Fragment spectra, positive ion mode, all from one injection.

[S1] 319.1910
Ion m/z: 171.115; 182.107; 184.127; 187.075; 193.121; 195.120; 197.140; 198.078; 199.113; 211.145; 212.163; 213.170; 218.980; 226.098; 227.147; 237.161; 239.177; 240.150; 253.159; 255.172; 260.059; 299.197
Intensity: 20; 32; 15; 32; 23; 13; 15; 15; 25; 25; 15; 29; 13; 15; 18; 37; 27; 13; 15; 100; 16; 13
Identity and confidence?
Composition C19H27O4+; not identified further. This scan alone may not settle the call. Much of the strong signal is not assigned to this ion. Observed at 4.3 min.

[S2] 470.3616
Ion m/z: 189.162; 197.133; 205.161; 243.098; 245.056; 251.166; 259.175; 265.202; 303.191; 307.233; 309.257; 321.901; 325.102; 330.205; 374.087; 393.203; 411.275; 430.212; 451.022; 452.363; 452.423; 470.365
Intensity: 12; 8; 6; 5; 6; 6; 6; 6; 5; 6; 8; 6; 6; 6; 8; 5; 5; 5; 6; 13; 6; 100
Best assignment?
Tentative composition C30H48NO3+. Observed at 5.4 min.

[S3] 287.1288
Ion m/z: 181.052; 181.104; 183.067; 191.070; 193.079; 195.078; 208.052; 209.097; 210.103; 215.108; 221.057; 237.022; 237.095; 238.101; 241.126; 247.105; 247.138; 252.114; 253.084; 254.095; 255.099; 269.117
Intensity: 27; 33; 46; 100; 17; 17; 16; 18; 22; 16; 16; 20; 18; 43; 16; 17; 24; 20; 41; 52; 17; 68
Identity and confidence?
Tentative composition C17H19O4+. This scan alone may not settle the call. Observed at 6.2 min.

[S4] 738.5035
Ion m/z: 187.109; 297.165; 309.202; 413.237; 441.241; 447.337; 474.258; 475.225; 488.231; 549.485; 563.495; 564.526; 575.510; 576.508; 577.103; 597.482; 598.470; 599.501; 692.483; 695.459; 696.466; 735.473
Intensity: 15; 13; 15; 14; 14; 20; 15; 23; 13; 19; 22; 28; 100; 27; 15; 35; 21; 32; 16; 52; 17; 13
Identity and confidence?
Tentative composition C39H74NNaO8P+. Observed at 7.1 min.

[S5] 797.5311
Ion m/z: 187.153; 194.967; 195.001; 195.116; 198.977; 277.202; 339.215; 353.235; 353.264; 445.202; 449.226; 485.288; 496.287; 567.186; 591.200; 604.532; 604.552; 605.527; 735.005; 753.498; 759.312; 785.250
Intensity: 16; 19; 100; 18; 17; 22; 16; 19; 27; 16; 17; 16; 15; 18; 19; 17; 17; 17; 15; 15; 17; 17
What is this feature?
Tentative composition C42H79NaO10P+. This ion alone may not settle the call. Observed at 7.2 min.

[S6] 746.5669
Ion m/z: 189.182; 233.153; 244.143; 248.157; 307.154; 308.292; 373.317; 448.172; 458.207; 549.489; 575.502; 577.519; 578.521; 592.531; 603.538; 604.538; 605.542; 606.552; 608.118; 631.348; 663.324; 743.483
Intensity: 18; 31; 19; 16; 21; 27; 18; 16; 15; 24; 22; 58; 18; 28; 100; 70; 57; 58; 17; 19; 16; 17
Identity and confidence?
Tentative composition C41H81NO8P+. Observed at 7.3 min.

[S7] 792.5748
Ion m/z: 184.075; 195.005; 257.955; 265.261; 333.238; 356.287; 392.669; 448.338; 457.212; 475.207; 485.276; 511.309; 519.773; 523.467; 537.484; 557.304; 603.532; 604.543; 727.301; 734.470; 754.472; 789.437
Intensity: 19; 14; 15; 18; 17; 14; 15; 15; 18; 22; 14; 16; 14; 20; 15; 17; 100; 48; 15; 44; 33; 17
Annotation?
Tentative composition C42H83NO10P+. Observed at 7.6 min.

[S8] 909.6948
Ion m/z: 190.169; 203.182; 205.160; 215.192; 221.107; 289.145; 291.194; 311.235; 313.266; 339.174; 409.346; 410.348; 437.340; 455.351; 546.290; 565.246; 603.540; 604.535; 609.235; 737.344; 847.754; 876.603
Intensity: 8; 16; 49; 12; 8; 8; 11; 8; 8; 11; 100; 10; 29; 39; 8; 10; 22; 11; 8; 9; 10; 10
annotation: -; -; -; -; -; -; -; -; -; C25H23O+; C29H45O+; -; C30H45O2+; C30H47O3+; -; -; -; -; -; -; -; -
What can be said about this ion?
Tentative composition C60H93O6+. Observed at 8.2 min.

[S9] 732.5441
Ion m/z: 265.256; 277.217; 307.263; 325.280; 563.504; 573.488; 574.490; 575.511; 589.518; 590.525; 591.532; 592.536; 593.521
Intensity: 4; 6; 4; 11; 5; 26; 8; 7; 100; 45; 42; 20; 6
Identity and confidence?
Tentative composition C40H77NO8P+. Observed at 9.1 min.

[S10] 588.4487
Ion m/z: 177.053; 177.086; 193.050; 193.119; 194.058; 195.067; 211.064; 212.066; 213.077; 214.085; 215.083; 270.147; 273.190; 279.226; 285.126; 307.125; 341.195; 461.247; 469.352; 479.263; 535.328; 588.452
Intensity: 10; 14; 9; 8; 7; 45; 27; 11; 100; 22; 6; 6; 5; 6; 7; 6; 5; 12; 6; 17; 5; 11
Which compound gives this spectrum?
Tentative composition C32H62NO8+. This ion alone may not settle the call. Observed at 9.6 min.

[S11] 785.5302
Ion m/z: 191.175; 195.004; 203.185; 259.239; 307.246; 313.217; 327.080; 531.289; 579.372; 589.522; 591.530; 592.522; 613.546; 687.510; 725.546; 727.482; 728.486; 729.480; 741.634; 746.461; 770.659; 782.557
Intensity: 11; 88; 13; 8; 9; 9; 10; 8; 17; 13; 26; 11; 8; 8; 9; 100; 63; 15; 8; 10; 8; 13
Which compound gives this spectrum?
Tentative composition C41H79NaO10P+. This scan alone may not settle the call. Observed at 11.6 min.

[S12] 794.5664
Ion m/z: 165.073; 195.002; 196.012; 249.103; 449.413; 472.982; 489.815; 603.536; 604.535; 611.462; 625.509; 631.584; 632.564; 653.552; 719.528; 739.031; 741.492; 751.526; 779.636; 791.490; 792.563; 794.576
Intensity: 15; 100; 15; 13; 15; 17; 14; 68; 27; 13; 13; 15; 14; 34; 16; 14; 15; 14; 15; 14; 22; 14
annotation: -; C3H9NaO6P+; -; -; -; -; -; -; -; -; -; -; -; -; -; -; -; C41H77NaO8P+; -; -; -; -
Identity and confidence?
Tentative composition C43H82NNaO8P+. Class: Glycerophospholipids. Observed at 11.9 min.
Candidates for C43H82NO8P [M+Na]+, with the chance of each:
  4% CCCCCCCCC=CCCCCCCCC(=O)OCC(COP(=O)(O)OCCN(C)C)OC(=O)CCCCCCCC=CCCCCCCCC
  4% CCCCCCCCC=CCCCCCCCC(=O)OCC(COP(=O)(O)OCCNCC)OC(=O)CCCCCCCC=CCCCCCCCC
  4% PE-NMe2(18:0/18:2(9Z,12Z)), CCCCCC=CCC=CCCCCCCCC(=O)OC(COC(=O)CCCCCCCCCCCCCCCCC)COP(=O)(O)OCCN(C)C
  88% none of these

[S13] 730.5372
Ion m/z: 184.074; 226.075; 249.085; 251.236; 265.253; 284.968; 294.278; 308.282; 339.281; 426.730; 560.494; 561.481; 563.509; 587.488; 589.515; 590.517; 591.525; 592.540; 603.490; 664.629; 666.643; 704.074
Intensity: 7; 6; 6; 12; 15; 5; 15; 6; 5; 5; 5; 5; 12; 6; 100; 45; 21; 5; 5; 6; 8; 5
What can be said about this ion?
Composition C40H77NO8P+; not identified further. Observed at 12.2 min.

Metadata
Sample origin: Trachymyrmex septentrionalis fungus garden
MS platform: maXis
Extract: dichloromethane/methanol
Material: fungus garden
Method: C18 reversed phase, ESI, maXis Q-TOF
Project: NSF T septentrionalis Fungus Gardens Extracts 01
